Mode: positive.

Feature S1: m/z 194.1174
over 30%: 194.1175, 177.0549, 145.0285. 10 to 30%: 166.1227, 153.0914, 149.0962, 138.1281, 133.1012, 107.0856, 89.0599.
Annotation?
Composition C11H16NO2+; not identified further. A better scan would help confirm this. Confidence 0.93. Retention time: 2.4 min.
Fragment ions: m/z 194.1175 C11H16NO2+ precursor | m/z 166.1227 C10H16NO+ loss of CO | m/z 153.0914 C9H13O2+ loss of C2H3N | m/z 149.0962 C10H13O+ loss of CH3NO | m/z 138.1281 C9H16N+ loss of C2O2 | m/z 133.1012 C10H13+ loss of CH3NO2 | m/z 107.0856 C8H11+ loss of C3H5NO2

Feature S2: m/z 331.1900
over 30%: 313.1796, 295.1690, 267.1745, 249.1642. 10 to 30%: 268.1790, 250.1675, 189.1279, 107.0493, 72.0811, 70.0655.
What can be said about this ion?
Mass differences fit H2O to 313.1796, 2 H2O to 295.1690, CH2O2 + H2O to 267.1745. By mass alone: 72.0811 C4H10N+, 70.0655 C4H8N+. Often a marker: 70.0655 (proline immonium); isomers are possible. Retention time: 2.4 min.

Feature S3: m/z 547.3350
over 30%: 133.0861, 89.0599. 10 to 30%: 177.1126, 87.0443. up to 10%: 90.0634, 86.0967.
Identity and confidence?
Likely dodecaethylene glycol, OCCOCCOCCOCCOCCOCCOCCOCCOCCOCCOCCOCCO (C24H50O13, [M+H]+). Class: Organooxygen compounds. Confidence 0.83. Retention time: 2.5 min.
Chance of each structure for C24H50O13 [M+H]+: dodecaethylene glycol, OCCOCCOCCOCCOCCOCCOCCOCCOCCOCCOCCOCCO, p=83% | none of these, p=17%
Fragment ions: m/z 177.1126 C8H17O4+ (piece *CCOCCOCCOCCO) | m/z 133.0861 C6H13O3+ (piece *CCOCCOCCO) | m/z 89.0599 C4H9O2+ (piece *CCOCCO) | m/z 87.0443 C4H7O2+

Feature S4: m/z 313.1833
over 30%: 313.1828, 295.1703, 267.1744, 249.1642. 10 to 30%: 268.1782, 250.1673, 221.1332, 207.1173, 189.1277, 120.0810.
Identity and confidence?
No confident match or formula. Retention time: 2.5 min.

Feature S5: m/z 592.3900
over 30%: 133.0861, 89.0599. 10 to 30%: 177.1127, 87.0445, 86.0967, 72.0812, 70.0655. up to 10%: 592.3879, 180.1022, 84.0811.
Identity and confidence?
Tentative composition C26H58NO13+. Class: Organooxygen compounds. Confidence 0.90. Retention time: 2.5 min.
Fragment ions: m/z 592.3879 C26H58NO13+ precursor | m/z 180.1022 C10H14NO2+ | m/z 177.1127 C8H17O4+ | m/z 133.0861 C6H13O3+ | m/z 89.0599 C4H9O2+ | m/z 87.0445 C4H7O2+

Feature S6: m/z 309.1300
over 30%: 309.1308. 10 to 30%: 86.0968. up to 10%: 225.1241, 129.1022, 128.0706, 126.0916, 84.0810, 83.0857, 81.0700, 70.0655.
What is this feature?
Candidate ion formulas, none certain: C11H21N2O8+ (score 0.82, explains 79%). Top candidate: [M+H]+ of C11H20N2O8. Assuming C11H21N2O8+: fragment formulas: 129.1022 C6H13N2O+, 128.0706 C6H10NO2+, 126.0916 C7H12NO+, 86.0968 C5H12N+, 84.0810 C5H10N+, 83.0857 C6H11+, 81.0700 C6H9+, 70.0655 C4H8N+. Retention time: 2.5 min.

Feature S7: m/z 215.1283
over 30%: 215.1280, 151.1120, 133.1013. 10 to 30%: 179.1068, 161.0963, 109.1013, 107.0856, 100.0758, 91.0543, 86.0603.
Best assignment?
Tentatively the lipid FA 11:2;O2 (C11H18O4, [M+H]+). Confidence 0.59. Retention time: 2.5 min.
Fragment ions: m/z 215.1280 C11H19O4+ precursor | m/z 179.1068 C11H15O2+ loss of 2 H2O | m/z 161.0963 C11H13O+ loss of 3 H2O | m/z 151.1120 C10H15O+ loss of CH2O2 + H2O | m/z 133.1013 C10H13+ loss of CH6O4 | m/z 109.1013 C8H13+ loss of C3H6O4 | m/z 107.0856 C8H11+ loss of C3H8O4 | m/z 91.0543 C7H7+ loss of C4H12O4

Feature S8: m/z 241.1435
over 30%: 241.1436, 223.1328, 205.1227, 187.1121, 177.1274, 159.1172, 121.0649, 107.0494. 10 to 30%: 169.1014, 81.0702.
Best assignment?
C13H21O4+; most likely C13H20O4 as [M+H]+. No structure assigned. Confidence 0.80. Retention time: 2.5 min.
Fragment ions: m/z 241.1436 C13H21O4+ precursor | m/z 223.1328 C13H19O3+ loss of H2O | m/z 205.1227 C13H17O2+ loss of 2 H2O | m/z 187.1121 C13H15O+ loss of 3 H2O | m/z 177.1274 C12H17O+ loss of CH2O2 + H2O | m/z 169.1014 C13H13+ loss of H8O4 | m/z 159.1172 C12H15+ loss of CH6O4 | m/z 121.0649 C8H9O+ loss of C5H12O3 | m/z 107.0494 C7H7O+ loss of C6H14O3 | m/z 81.0702 C6H9+ loss of C7H12O4

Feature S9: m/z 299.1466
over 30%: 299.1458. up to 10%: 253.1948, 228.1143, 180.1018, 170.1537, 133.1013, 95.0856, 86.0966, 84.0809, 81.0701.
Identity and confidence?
By mass alone: 133.1013 C10H13+, 95.0856 C7H11+, 86.0966 C5H12N+, 84.0809 C5H10N+, 81.0701 C6H9+. Often a marker: 86.0966 (leucine or isoleucine immonium), 84.0809 (lysine or pipecolate immonium); isomers are possible. Retention time: 2.5 min.

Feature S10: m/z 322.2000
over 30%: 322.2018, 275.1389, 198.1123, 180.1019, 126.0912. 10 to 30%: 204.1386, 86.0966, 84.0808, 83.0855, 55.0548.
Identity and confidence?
Tentative composition C18H28NO4+. Confidence 0.79. Retention time: 2.5 min.
Fragment ions: m/z 322.2018 C18H28NO4+ precursor | m/z 204.1386 C13H18NO+ loss of C5H10O3 | m/z 198.1123 C10H16NO3+ loss of C8H12O | m/z 180.1019 C10H14NO2+ loss of C8H14O2 | m/z 126.0912 C7H12NO+ loss of C11H16O3 | m/z 86.0966 C5H12N+ | m/z 84.0808 C5H10N+ | m/z 83.0855 C6H11+ | m/z 55.0548 C4H7+

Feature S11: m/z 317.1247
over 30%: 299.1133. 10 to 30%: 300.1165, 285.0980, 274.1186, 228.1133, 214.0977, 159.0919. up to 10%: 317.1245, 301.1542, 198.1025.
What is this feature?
C15H17N4O4+; most likely C15H16N4O4 as [M+H]+. No structure assigned. Class: Pteridines and derivatives. Confidence 0.85. Retention time: 2.5 min.
Fragment ions: m/z 317.1245 C15H17N4O4+ precursor | m/z 299.1133 C15H15N4O3+ loss of H2O | m/z 285.0980 C14H13N4O3+ loss of CH4O | m/z 274.1186 C14H16N3O3+ loss of HNCO | m/z 228.1133 C13H14N3O+ loss of C2H3NO3 | m/z 214.0977 C12H12N3O+ loss of C3H5NO3 | m/z 198.1025 C12H12N3+ loss of C3H5NO4 | m/z 159.0919 C10H11N2+ loss of C5H6N2O4

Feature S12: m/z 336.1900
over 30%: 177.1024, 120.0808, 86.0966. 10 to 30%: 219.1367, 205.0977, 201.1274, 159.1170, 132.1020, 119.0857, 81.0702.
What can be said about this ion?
C17H26N3O4+; most likely C17H25N3O4 as [M+H]+. No structure assigned. A better scan would help confirm this. Confidence 0.76. Retention time: 2.5 min.
Chance of each structure for C17H25N3O4 [M+H]+: Gly-Leu-Phe, CC(C)CC(NC(=O)CN)C(=O)NC(Cc1ccccc1)C(=O)O, p=21% | none of these, p=79%
Fragment ions: m/z 205.0977 C11H13N2O2+ loss of C6H13NO2 | m/z 201.1274 C14H17O+ loss of C3H9N3O3 | m/z 177.1024 C10H13N2O+ loss of C7H13NO3 | m/z 159.1170 C12H15+ loss of C5H11N3O4 | m/z 132.1020 C6H14NO2+ | m/z 120.0808 C8H10N+ | m/z 119.0857 C9H11+ | m/z 86.0966 C5H12N+ | m/z 81.0702 C6H9+

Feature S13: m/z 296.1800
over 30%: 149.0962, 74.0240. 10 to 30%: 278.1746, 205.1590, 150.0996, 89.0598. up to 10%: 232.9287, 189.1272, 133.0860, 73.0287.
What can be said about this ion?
By mass alone: 89.0598 C4H9O2+, 74.0240 C2H4NO2+, 73.0287 C3H5O2+. Often a marker: 89.0598 (polyethylene glycol unit); isomers are possible. Retention time: 2.5 min.

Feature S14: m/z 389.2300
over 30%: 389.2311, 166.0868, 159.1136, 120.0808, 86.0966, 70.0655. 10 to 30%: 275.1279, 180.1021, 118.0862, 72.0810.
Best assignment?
By mass alone: 120.0808 C8H10N+, 118.0862 C5H12NO2+, 86.0966 C5H12N+, 72.0810 C4H10N+, 70.0655 C4H8N+. Often a marker: 120.0808 (phenylalanine immonium), 86.0966 (leucine or isoleucine immonium), 70.0655 (proline immonium); isomers are possible. Retention time: 2.5 min.

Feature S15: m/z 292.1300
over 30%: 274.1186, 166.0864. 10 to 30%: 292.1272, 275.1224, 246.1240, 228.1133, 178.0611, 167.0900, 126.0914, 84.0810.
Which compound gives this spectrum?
C14H18N3O4+; most likely C14H17N3O4 as [M+H]+. No structure assigned. Confidence 0.87. Retention time: 2.5 min.
Fragment ions: m/z 292.1272 C14H18N3O4+ precursor | m/z 274.1186 C14H16N3O3+ loss of H2O | m/z 246.1240 C13H16N3O2+ loss of CH2O2 | m/z 228.1133 C13H14N3O+ loss of CH2O2 + H2O | m/z 178.0611 C8H8N3O2+ loss of C6H10O2 | m/z 166.0864 C9H12NO2+ loss of C5H6N2O2 | m/z 126.0914 C7H12NO+ loss of C7H6N2O3 | m/z 84.0810 C5H10N+

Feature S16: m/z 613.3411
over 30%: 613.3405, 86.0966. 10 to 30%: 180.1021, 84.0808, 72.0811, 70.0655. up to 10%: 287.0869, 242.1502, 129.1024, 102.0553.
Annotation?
By mass alone: 102.0553 C4H8NO2+, 86.0966 C5H12N+, 84.0808 C5H10N+, 72.0811 C4H10N+, 70.0655 C4H8N+. Often a marker: 86.0966 (leucine or isoleucine immonium), 84.0808 (lysine or pipecolate immonium), 70.0655 (proline immonium); isomers are possible. Retention time: 2.5 min.

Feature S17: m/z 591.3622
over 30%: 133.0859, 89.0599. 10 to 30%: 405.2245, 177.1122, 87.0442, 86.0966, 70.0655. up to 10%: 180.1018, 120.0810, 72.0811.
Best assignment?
By mass alone: 89.0599 C4H9O2+, 87.0442 C4H7O2+, 86.0966 C5H12N+, 72.0811 C4H10N+, 70.0655 C4H8N+. Often a marker: 89.0599 (polyethylene glycol unit), 86.0966 (leucine or isoleucine immonium), 70.0655 (proline immonium); isomers are possible. Retention time: 2.5 min.

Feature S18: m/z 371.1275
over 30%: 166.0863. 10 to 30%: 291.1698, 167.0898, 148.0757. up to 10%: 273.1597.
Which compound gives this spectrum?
Mass differences fit SO3 to 291.1698. Candidate ion formulas, none certain: C16H23N2O6S+ (score 0.33, explains 91%). Retention time: 2.5 min.

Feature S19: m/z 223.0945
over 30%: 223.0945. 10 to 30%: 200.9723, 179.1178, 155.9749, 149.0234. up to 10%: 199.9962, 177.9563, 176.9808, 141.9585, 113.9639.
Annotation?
Tentative composition C10H16NaO4+. A better scan would help confirm this. Retention time: 2.6 min.

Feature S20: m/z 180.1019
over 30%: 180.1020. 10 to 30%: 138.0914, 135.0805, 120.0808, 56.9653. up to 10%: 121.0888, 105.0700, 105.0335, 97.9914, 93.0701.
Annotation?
C10H14NO2+; most likely C10H13NO2 as [M+H]+. No structure assigned. Confidence 0.72. Retention time: 2.6 min.
Fragment ions: m/z 180.1020 C10H14NO2+ precursor | m/z 138.0914 C8H12NO+ loss of C2H2O | m/z 135.0805 C9H11O+ loss of CH3NO | m/z 121.0888 C8H11N+• | m/z 120.0808 C8H10N+ loss of C2H4O2 | m/z 105.0700 C8H9+ loss of C2H5NO2 | m/z 105.0335 C7H5O+ loss of C3H9NO | m/z 93.0701 C7H9+ loss of C3H5NO2

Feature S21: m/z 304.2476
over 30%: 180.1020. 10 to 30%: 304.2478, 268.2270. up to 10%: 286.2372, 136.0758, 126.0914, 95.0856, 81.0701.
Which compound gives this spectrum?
Tentative composition C16H34NO4+. Much of the strong signal is not assigned to this ion. Retention time: 2.6 min.

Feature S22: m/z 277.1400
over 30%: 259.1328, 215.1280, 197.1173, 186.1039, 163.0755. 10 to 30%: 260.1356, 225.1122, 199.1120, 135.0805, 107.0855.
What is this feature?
By mass alone: 107.0855 C8H11+. Retention time: 2.6 min.

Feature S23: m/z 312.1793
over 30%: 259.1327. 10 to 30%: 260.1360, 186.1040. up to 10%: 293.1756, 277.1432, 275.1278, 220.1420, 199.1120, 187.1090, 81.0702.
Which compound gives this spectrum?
Tentative composition C16H26NO5+. A better scan would help confirm this. Confidence 0.75. Retention time: 2.6 min.
Fragment ions: m/z 277.1432 C16H21O4+ loss of H2O + NH3 | m/z 259.1327 C16H19O3+ loss of 2 H2O + NH3 | m/z 199.1120 C14H15O+ loss of C2H11NO4 | m/z 186.1040 C13H14O+• | m/z 81.0702 C6H9+

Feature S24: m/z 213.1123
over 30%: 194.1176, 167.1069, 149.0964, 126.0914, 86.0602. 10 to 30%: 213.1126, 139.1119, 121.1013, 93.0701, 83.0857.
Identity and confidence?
C11H17O4+; most likely C11H16O4 as [M+H]+. No structure assigned. Confidence 0.86. Retention time: 2.6 min.
Fragment ions: m/z 213.1126 C11H17O4+ precursor | m/z 167.1069 C10H15O2+ loss of CH2O2 | m/z 149.0964 C10H13O+ loss of CH2O2 + H2O | m/z 139.1119 C9H15O+ loss of C2H2O3 | m/z 121.1013 C9H13+ loss of C2H4O4 | m/z 93.0701 C7H9+ loss of C4H8O4 | m/z 83.0857 C6H11+ loss of C5H6O4

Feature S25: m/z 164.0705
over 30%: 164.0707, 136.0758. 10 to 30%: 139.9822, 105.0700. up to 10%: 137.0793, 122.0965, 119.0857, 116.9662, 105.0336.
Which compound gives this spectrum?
Composition C9H10NO2+; not identified further. A better scan would help confirm this. Confidence 0.98. Retention time: 2.6 min.
Chance of each structure for C9H11NO3 [M+H-H2O]+: Tyrosine, NC(Cc1ccc(O)cc1)C(=O)O, p=13% | none of these, p=87%
Fragment ions: m/z 164.0707 C9H10NO2+ precursor | m/z 136.0758 C8H10NO+ loss of CO | m/z 105.0700 C8H9+ loss of CHNO2 | m/z 105.0336 C7H5O+ loss of C2H5NO

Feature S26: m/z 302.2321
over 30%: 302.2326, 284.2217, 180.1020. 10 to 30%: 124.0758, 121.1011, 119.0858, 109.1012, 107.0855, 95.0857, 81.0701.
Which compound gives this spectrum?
Tentative composition C16H32NO4+. Confidence 0.78. Retention time: 2.6 min.
Fragment ions: m/z 302.2326 C16H32NO4+ precursor | m/z 284.2217 C16H30NO3+ loss of H2O | m/z 124.0758 C7H10NO+ loss of C9H22O3 | m/z 121.1011 C9H13+ loss of C7H19NO4 | m/z 119.0858 C9H11+ loss of C7H21NO4 | m/z 109.1012 C8H13+ loss of C8H19NO4 | m/z 107.0855 C8H11+ loss of C8H21NO4 | m/z 95.0857 C7H11+ | m/z 81.0701 C6H9+

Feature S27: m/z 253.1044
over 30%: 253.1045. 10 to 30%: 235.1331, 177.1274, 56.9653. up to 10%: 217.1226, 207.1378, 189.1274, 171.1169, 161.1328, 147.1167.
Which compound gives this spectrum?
No annotation. Retention time: 2.6 min.

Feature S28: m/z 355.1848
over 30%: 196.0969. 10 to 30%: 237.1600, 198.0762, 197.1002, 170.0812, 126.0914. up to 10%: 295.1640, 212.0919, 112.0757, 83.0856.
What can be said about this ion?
By mass alone: 83.0856 C6H11+. Candidate ion formulas, none certain: C17H27N2O6+ (score 0.39, explains 94%). Retention time: 2.6 min.

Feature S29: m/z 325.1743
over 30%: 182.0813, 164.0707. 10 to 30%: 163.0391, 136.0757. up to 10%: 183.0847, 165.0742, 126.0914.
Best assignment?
Candidate ion formulas, none certain: C16H25N2O5+ (score 0.14, explains 84%). Retention time: 2.6 min.

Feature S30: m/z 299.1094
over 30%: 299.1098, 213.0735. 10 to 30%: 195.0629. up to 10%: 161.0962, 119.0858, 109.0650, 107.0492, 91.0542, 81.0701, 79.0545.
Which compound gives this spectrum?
C12H20NaO7+; most likely C12H20O7 as [M+Na]+. No structure assigned. A better scan would help confirm this. Confidence 0.90. Retention time: 2.6 min.
Chance of each structure for C12H20O7 [M+Na]+: 3R-[3R-(3R-Hydroxybutyryloxy)-butyryloxy)buteric acid, CC(O)CC(=O)OC(C)CC(=O)OC(C)CC(=O)O, p=45% | 2-[3-(4-hydroxybutanoyloxy)butanoyloxy]butanoic acid, CCC(OC(=O)CC(C)OC(=O)CCCO)C(=O)O, p=3% | none of these, p=52%
Fragment ions: m/z 299.1098 C12H20NaO7+ precursor | m/z 213.0735 C8H14NaO5+ loss of C4H6O2 | m/z 195.0629 C8H12NaO4+ loss of C4H8O3 | m/z 161.0962 C11H13O+ loss of CH7NaO6 | m/z 119.0858 C9H11+ loss of C3H9NaO7 | m/z 109.0650 C7H9O+ loss of C5H11NaO6 | m/z 107.0492 C7H7O+ loss of C5H13NaO6 | m/z 91.0542 C7H7+ | m/z 81.0701 C6H9+ | m/z 79.0545 C6H7+

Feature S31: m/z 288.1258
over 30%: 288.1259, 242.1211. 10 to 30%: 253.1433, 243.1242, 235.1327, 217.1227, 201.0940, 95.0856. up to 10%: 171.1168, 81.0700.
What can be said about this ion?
Tentative composition C13H22NO4S+. A better scan would help confirm this. Confidence 0.75. Retention time: 2.6 min.
Fragment ions: m/z 288.1259 C13H22NO4S+ precursor | m/z 242.1211 C12H20NO2S+ loss of CH2O2 | m/z 201.0940 C10H17O2S+ loss of C3H5NO2 | m/z 95.0856 C7H11+ loss of C6H11NO4S | m/z 81.0700 C6H9+

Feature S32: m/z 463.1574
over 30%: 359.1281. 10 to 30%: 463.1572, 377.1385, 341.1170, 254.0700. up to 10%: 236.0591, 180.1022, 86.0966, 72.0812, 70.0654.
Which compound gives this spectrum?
Tentative composition C21H28NaO10+. The call may need more than this one scan. Retention time: 2.6 min.

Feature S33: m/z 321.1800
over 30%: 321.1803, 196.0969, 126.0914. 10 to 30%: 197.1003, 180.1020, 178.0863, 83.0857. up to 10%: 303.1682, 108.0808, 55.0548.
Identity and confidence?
Tentative composition C17H25N2O4+. Confidence 0.81. Retention time: 2.7 min.
Fragment ions: m/z 321.1803 C17H25N2O4+ precursor | m/z 196.0969 C10H14NO3+ loss of C7H11NO | m/z 180.1020 C10H14NO2+ loss of C7H11NO2 | m/z 178.0863 C10H12NO2+ loss of C7H13NO2 | m/z 126.0914 C7H12NO+ loss of C10H13NO3 | m/z 108.0808 C7H10N+ | m/z 83.0857 C6H11+ | m/z 55.0548 C4H7+

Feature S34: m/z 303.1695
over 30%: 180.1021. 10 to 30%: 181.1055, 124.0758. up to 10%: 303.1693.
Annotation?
Tentative composition C17H23N2O3+. Confidence 0.53. Retention time: 2.7 min.
Fragment ions: m/z 303.1693 C17H23N2O3+ precursor | m/z 180.1021 C10H14NO2+ loss of C7H9NO | m/z 124.0758 C7H10NO+ loss of C10H13NO2

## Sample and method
Organism: Rattus norvegicus
Acquired on: Q Exactive
Sample metadata: material: feces
Title: ONR RatStudy
